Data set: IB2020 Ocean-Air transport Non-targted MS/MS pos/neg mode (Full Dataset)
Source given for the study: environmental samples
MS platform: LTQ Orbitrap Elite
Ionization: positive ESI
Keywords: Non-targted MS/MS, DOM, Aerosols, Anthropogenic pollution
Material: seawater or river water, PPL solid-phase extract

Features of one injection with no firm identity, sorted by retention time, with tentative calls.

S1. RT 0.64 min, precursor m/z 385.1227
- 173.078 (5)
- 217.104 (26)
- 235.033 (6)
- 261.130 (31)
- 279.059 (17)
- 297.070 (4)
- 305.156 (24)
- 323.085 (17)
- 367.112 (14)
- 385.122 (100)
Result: Tentatively hexaethylene glycol monophosphate, O=P(O)(O)OCCOCCOCCOCCOCCOCCO or a related isomer (C12H27O10P, [M+Na]+). Class: Organic phosphoric acids and derivatives. Confidence 0.52.
Ranked candidates for C12H27O10P [M+Na]+: hexaethylene glycol monophosphate, O=P(O)(O)OCCOCCOCCOCCOCCOCCO, p=0.37; none of these, p=0.63
Fragment ions: 385.122: C12H27NaO10P+ precursor; 367.112: C12H25NaO9P+ (H2O lost); 323.085: C10H21NaO8P+ (C2H6O2 lost); 305.156: C12H26NaO7+ (HPO3 lost); 297.070: C8H19NaO8P+ (C4H8O2 lost); 279.059: C8H17NaO7P+ (C4H10O3 lost); 261.130: C10H22NaO6+ (C2H5O4P lost); 235.033: C6H13NaO6P+ (C6H14O4 lost); 217.104: C8H18NaO5+ (C4H9O5P lost); 173.078: C6H14NaO4+

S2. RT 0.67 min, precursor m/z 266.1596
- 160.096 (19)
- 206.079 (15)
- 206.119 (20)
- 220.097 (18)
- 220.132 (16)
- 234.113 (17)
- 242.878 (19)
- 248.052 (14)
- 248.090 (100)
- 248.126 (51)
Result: Tentative composition C11H24NO6+. Another ion of the same compound would help confirm this.

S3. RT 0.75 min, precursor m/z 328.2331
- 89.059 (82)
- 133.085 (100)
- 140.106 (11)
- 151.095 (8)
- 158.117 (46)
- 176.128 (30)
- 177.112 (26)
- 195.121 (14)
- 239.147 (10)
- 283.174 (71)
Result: Tentative composition C14H34NO7+. Class: Organooxygen compounds. Confidence 0.90.
Fragment ions: 283.174: C12H27O7+ (C2H7N lost); 239.147: C10H23O6+ (C4H11NO lost); 195.121: C8H19O5+ (C6H15NO2 lost); 177.112: C8H17O4+ (C6H17NO3 lost); 176.128: C8H18NO3+ (C6H16O4 lost); 158.117: C8H16NO2+ (C6H18O5 lost); 151.095: C6H15O4+ (C8H19NO3 lost); 133.085: C6H13O3+ (C8H21NO4 lost); 89.059: C4H9O2+
